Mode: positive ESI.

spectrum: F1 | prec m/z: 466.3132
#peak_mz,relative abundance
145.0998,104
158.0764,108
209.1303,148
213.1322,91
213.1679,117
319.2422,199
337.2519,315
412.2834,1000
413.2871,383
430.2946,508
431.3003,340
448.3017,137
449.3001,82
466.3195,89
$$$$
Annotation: [M+H]+ of C26H43NO6, probably glycocholic acid, CC(CCC(=O)NCC(=O)O)C1CCC2C3C(O)CC4CC(O)CCC4(C)C3CC(O)C12C. Estimated probability 0.86. tR 224 s.
Ranked candidates for C26H43NO6 [M+H]+: glycocholic acid, CC(CCC(=O)NCC(=O)O)C1CCC2C3C(O)CC4CC(O)CCC4(C)C3CC(O)C12C: 86%; none of these: 14%
Assigned peaks: 145.0998 C11H13+; 209.1303 C16H17+; 319.2422 C24H31+; 337.2519 C24H33O+; 412.2834 C26H38NO3+; 430.2946 C26H40NO4+; 448.3017 C26H42NO5+; 466.3195 C26H44NO6+ (precursor)

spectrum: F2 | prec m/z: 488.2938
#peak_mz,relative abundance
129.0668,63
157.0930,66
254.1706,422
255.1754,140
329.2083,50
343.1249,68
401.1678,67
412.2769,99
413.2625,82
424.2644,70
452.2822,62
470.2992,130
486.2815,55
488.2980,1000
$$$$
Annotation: Tentative composition C26H43NNaO6+. A better scan would help confirm this. Estimated probability 0.72. tR 235 s.
Assigned peaks: 254.1706 C12H25NNaO3+; 413.2625 C24H38NaO4+; 424.2644 C21H39NNaO6+; 488.2980 C26H43NNaO6+ (precursor)

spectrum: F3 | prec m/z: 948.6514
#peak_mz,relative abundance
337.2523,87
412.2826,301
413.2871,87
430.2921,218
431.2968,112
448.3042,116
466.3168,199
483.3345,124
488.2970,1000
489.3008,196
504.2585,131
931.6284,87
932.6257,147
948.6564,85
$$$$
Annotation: Tentative composition C52H90N3O12+. Another ion of the same compound would help confirm this. Estimated probability 0.78. tR 248 s.
Assigned peaks: 931.6284 C52H87N2O12+; 932.6257 C51H86N3O12+; 948.6564 C52H90N3O12+ (precursor)

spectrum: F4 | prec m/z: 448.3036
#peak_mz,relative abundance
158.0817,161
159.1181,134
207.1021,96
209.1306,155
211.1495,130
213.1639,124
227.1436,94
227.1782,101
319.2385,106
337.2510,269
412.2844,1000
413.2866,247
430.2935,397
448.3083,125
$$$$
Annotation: Tentatively glycocholic acid, CC(CCC(=O)NCC(=O)O)C1CCC2C3C(O)CC4CC(O)CCC4(C)C3CC(O)C12C (C26H43NO6, [M+H-H2O]+). Estimated probability 0.60. tR 250 s.
Ranked candidates: glycocholic acid, CC(CCC(=O)NCC(=O)O)C1CCC2C3C(O)CC4CC(O)CCC4(C)C3CC(O)C12C as [M+H-H2O]+: 60%; 7-oxo-glycolithocholate, CC(CCC(=O)NCC(=O)O)C1CCC2C3C(=O)CC4CC(O)CCC4(C)C3CCC12C as [M+H]+: 7%; none of these: 33%
Assigned peaks: 158.0817 C7H12NO3+; 159.1181 C12H15+; 207.1021 C12H15O3+; 209.1306 C16H17+; 211.1495 C16H19+; 213.1639 C16H21+; 227.1436 C16H19O+; 227.1782 C17H23+; 319.2385 C24H31+; 337.2510 C24H33O+; 412.2844 C26H38NO3+; 430.2935 C26H40NO4+; 448.3083 C26H42NO5+ (precursor)

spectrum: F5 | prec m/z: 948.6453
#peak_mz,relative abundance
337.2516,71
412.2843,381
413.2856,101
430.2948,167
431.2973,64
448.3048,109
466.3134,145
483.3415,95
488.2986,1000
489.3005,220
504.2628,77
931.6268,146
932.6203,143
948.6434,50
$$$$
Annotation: Tentative composition C52H90N3O12+. Another ion of the same compound would help confirm this. Estimated probability 0.74. tR 252 s.
Assigned peaks: 931.6268 C52H87N2O12+; 932.6203 C51H86N3O12+; 948.6434 C52H90N3O12+ (precursor)

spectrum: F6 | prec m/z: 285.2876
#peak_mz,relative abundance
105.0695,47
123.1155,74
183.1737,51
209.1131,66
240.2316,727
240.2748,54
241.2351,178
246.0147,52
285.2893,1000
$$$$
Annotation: [M+H]+ of C17H36N2O; a weak lead is N-[3-(Dimethylamino)propyl]dodecanamide, CCCCCCCCCCCC(=O)NCCCN(C)C or something close to it. Estimated probability 0.65. tR 269 s.
Ranked candidates for C17H36N2O [M+H]+: N-[3-(Dimethylamino)propyl]dodecanamide, CCCCCCCCCCCC(=O)NCCCN(C)C: 65%; none of these: 35%
Assigned peaks: 105.0695 C8H9+; 123.1155 C9H15+; 183.1737 C12H23O+; 240.2316 C15H30NO+; 285.2893 C17H37N2O+ (precursor)

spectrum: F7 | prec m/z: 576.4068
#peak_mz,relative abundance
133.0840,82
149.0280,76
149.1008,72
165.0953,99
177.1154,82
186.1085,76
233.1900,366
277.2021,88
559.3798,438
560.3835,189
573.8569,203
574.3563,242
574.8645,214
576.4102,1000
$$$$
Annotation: The ion is C30H58NO9+. A better scan would help confirm this. Estimated probability 0.91. tR 411 s.
Assigned peaks: 233.1900 C16H25O+; 277.2021 C14H29O5+; 559.3798 C30H55O9+; 576.4102 C30H58NO9+ (precursor)

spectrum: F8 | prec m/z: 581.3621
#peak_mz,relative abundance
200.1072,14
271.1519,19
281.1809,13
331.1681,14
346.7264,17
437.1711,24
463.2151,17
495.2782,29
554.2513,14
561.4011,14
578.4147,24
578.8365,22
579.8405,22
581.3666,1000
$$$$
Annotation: Tentative composition C30H54NaO9+. A better scan would help confirm this. tR 412 s.

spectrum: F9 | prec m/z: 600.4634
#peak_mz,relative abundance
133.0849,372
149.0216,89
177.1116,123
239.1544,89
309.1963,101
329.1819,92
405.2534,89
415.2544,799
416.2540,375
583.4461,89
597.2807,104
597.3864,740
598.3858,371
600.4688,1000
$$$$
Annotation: Tentative composition C30H66NO10+. Estimated probability 0.78. tR 467 s.
Assigned peaks: 133.0849 C6H13O3+; 149.0216 C8H5O3+; 177.1116 C8H17O4+; 329.1819 C13H29O9+; 415.2544 C18H39O10+; 416.2540 C17H38NO10+; 583.4461 C30H63O10+; 600.4688 C30H66NO10+ (precursor)

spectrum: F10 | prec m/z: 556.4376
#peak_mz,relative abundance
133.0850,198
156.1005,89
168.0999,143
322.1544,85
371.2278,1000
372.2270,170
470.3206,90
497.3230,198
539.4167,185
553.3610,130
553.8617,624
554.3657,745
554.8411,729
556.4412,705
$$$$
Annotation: Tentative composition C28H62NO9+. tR 471 s.

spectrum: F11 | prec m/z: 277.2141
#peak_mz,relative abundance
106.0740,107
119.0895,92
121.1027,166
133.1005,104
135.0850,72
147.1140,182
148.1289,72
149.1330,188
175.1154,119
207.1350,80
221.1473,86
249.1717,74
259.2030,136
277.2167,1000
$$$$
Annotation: Tentative composition C18H29O2+. tR 493 s.

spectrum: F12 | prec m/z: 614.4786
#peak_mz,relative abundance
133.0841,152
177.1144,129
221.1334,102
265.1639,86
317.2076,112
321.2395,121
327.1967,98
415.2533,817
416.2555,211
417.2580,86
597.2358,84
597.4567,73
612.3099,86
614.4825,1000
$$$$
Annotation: Ion C31H68NO10+, likely [M+NH4]+ of C31H64O10; structure open. Estimated probability 0.81. tR 500 s.
Ranked candidates for C31H64O10 [M+NH4]+: CCCCCCCCCCCCCOCCOCCOCCOCCOCCOCCOCCOCCOCCO: 5%; CCCCCCCC(CCCCC)OCCOCCOCCOCCOCCOCCOCCOCCOCCO: 5%; CCCCCCCCCCCC(C)OCCOCCOCCOCCOCCOCCOCCOCCOCCO (in silico): 3%; none of these: 87%
Assigned peaks: 133.0841 C6H13O3+; 221.1334 C17H17+; 265.1639 C12H25O6+; 317.2076 C20H29O3+; 321.2395 C20H33O3+; 415.2533 C18H39O10+; 597.4567 C31H65O10+; 614.4825 C31H68NO10+ (precursor)

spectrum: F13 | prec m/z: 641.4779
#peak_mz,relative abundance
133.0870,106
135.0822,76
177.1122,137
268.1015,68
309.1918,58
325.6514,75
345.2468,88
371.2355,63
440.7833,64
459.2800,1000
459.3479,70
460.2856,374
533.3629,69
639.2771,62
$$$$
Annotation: Ion C33H69O11+, likely [M+H]+ of C33H68O11; structure open. A better scan would help confirm this. Estimated probability 0.77. tR 502 s.
Ranked candidates for C33H68O11 [M+H]+: CCCCCCCCCCCC(C)OCCOCCOCCOCCOCCOCCOCCOCCOCCOCCO: 17%; C13-Alcohol-10-ethoxylate, CCCCCCCCCCCCCOCCOCCOCCOCCOCCOCCOCCOCCOCCOCCO: 3%; none of these: 80%
Assigned peaks: 133.0870 C6H13O3+; 135.0822 C9H11O+; 177.1122 C8H17O4+; 309.1918 C14H29O7+; 459.2800 C20H43O11+

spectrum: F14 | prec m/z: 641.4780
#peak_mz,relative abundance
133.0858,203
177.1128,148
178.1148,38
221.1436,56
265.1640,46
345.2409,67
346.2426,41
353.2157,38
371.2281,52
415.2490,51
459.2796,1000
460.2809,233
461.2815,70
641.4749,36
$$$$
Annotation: Ion C33H69O11+, likely [M+H]+ of C33H68O11; structure open. Class: Organooxygen compounds. A better scan would help confirm this. Estimated probability 0.86. tR 508 s.
Ranked candidates for C33H68O11 [M+H]+: CCCCCCCCCCCC(C)OCCOCCOCCOCCOCCOCCOCCOCCOCCOCCO: 19%; C13-Alcohol-10-ethoxylate, CCCCCCCCCCCCCOCCOCCOCCOCCOCCOCCOCCOCCOCCOCCO: 4%; none of these: 77%
Assigned peaks: 133.0858 C6H13O3+; 177.1128 C8H17O4+; 265.1640 C12H25O6+; 345.2409 C22H33O3+; 371.2281 C16H35O9+; 459.2796 C20H43O11+

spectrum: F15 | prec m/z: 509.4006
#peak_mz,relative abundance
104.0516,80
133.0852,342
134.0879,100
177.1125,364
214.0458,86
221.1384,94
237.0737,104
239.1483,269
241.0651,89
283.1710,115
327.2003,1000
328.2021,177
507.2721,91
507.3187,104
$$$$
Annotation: Ion C27H57O8+, likely [M+H]+ of C27H56O8; structure open. Estimated probability 0.82. tR 517 s.
Ranked candidates for C27H56O8 [M+H]+: CCCCC(CCCC)(CCCC)OCCOCCOCCOCCOCCOCCOCCO: 10%; CCCCCCCCCCCC(C)OCCOCCOCCOCCOCCOCCOCCO (in silico): 8%; CCCCCCCC(CCCCC)OCCOCCOCCOCCOCCOCCOCCO: 6%; none of these: 76%
Assigned peaks: 239.1483 C10H23O6+; 327.2003 C14H31O8+

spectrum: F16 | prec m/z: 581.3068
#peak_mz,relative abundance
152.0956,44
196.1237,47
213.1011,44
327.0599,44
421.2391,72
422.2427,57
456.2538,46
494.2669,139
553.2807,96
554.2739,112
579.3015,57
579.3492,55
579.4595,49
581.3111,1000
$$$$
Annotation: Tentative composition C35H41N4O4+. A better scan would help confirm this. Estimated probability 0.67. tR 519 s.
Assigned peaks: 213.1011 C13H13N2O+; 422.2427 C25H32N3O3+; 456.2538 C30H34NO3+; 494.2669 C33H36NO3+; 553.2807 C33H37N4O4+; 581.3111 C35H41N4O4+ (precursor)

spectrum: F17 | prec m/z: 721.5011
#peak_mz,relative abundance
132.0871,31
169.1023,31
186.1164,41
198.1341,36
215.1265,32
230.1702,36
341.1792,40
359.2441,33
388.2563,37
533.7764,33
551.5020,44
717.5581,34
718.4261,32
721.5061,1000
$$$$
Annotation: Tentative composition C38H74O10P+. tR 532 s.
Assigned peaks: 169.1023 C13H13+; 215.1265 C11H19O4+; 359.2441 C19H35O6+; 721.5061 C38H74O10P+ (precursor)

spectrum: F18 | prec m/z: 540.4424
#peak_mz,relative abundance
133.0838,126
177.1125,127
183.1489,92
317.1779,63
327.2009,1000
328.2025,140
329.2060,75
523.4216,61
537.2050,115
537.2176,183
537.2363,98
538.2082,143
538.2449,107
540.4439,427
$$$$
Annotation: Tentative composition C35H58NO3+. Some main peaks are unassigned, so the spectrum may be mixed. tR 546 s.

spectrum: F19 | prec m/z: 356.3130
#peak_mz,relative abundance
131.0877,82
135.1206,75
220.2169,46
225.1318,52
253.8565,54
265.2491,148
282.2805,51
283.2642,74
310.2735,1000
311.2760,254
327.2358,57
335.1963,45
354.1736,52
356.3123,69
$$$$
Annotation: Ion C21H42NO3+, likely [M+H]+ of C21H41NO3; structure open. Estimated probability 0.87. tR 548 s.
Assigned peaks: 282.2805 C18H36NO+; 283.2642 C18H35O2+; 310.2735 C19H36NO2+; 356.3123 C21H42NO3+ (precursor)

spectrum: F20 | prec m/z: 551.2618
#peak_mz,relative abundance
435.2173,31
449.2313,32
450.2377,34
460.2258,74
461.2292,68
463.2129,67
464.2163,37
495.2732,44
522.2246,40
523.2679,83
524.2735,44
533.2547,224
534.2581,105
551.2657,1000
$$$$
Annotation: Tentative composition C33H35N4O4+. Estimated probability 0.63. tR 550 s.
Assigned peaks: 435.2173 C28H27N4O+; 449.2313 C29H29N4O+; 461.2292 C30H29N4O+; 463.2129 C29H27N4O2+; 495.2732 C31H35N4O2+; 523.2679 C32H35N4O3+; 533.2547 C33H33N4O3+; 551.2657 C33H35N4O4+ (precursor)

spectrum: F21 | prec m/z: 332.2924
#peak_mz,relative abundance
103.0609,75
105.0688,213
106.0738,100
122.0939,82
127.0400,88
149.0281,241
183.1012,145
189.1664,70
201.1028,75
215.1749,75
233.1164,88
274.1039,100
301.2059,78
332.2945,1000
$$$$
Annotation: The ion is C22H38NO+. A better scan would help confirm this. tR 591 s.

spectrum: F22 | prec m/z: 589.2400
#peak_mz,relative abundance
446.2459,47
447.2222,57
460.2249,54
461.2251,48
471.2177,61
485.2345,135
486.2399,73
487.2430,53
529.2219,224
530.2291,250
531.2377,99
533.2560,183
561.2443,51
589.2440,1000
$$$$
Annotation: Tentative composition C32H38NaO9+. Estimated probability 0.60. tR 599 s.
Assigned peaks: 461.2251 C27H34NaO5+; 561.2443 C31H38NaO8+; 589.2440 C32H38NaO9+ (precursor)

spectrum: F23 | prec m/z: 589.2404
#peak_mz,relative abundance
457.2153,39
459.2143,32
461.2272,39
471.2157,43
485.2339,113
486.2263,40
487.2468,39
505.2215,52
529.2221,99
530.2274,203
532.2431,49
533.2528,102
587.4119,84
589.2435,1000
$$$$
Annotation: Tentative composition C32H38NaO9+. Estimated probability 0.65. tR 600 s.

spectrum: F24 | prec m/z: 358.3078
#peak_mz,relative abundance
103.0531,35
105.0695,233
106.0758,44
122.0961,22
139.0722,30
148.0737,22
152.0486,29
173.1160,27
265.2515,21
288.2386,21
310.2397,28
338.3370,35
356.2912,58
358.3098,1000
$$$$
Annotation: Tentative composition C24H40NO+. Estimated probability 0.77. tR 606 s.
Assigned peaks: 103.0531 C8H7+; 105.0695 C8H9+; 122.0961 C8H12N+; 265.2515 C18H33O+; 358.3098 C24H40NO+ (precursor)

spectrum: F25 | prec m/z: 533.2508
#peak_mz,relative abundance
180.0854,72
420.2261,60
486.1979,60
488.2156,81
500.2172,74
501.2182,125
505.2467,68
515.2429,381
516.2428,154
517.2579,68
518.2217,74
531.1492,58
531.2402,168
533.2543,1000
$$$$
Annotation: Reads as siloxane background ion. A better scan would help confirm this. Estimated probability 0.92. tR 607 s.

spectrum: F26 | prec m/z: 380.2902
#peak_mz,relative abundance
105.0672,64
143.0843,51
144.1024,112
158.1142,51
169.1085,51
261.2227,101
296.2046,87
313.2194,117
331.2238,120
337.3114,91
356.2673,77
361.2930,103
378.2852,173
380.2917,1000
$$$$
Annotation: The ion is C24H39NNaO+. Another ion of the same compound would help confirm this. tR 608 s.

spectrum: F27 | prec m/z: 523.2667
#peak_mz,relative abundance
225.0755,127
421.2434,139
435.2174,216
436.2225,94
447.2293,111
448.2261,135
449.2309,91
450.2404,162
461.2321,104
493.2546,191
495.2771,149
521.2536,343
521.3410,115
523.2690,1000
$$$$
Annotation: Tentative composition C32H35N4O3+. A better scan would help confirm this. Estimated probability 0.54. tR 609 s.
Assigned peaks: 225.0755 C12H9N4O+; 421.2434 C28H29N4+; 435.2174 C28H27N4O+; 448.2261 C31H30NO2+; 449.2309 C29H29N4O+; 450.2404 C31H32NO2+; 461.2321 C30H29N4O+; 493.2546 C31H33N4O2+; 495.2771 C31H35N4O2+; 523.2690 C32H35N4O3+ (precursor)

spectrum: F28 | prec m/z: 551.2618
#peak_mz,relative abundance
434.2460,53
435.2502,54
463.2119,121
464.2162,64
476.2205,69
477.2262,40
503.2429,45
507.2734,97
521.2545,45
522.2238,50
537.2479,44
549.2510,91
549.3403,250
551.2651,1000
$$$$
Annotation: Tentative composition C30H40NaO8+. Estimated probability 0.57. tR 613 s.
Assigned peaks: 503.2429 C29H36NaO6+; 507.2734 C29H40NaO6+; 521.2545 C29H38NaO7+; 537.2479 C29H38NaO8+; 551.2651 C30H40NaO8+ (precursor)

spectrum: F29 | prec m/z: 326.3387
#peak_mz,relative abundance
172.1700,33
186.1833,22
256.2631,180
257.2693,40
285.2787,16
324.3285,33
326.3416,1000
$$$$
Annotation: Ion C21H44NO+, likely [M+H]+ of C21H43NO; structure open. Class: Fatty Acyls. Estimated probability 0.95. tR 660 s.
Ranked candidates for C21H43NO [M+H]+: amylamine-C16:0, CCCCCCCCCCCCCCCC(=O)NCCCCC: 16%; N-(3-methylbutyl)hexadecanamide, CCCCCCCCCCCCCCCC(=O)NCCC(C)C: 10%; CCCCCCCCCCCCCCCC(=O)NCC(C)CC (in silico): 6%; none of these: 68%
Assigned peaks: 172.1700 C10H22NO+; 186.1833 C11H24NO+; 256.2631 C16H34NO+; 326.3416 C21H44NO+ (precursor)

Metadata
Organism: Cyanobacteria
Mass spectrometer: maXis
Preparation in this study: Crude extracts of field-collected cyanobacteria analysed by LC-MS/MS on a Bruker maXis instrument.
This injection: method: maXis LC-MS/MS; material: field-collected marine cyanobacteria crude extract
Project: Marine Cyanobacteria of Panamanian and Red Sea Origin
Keywords: cyanobacteria
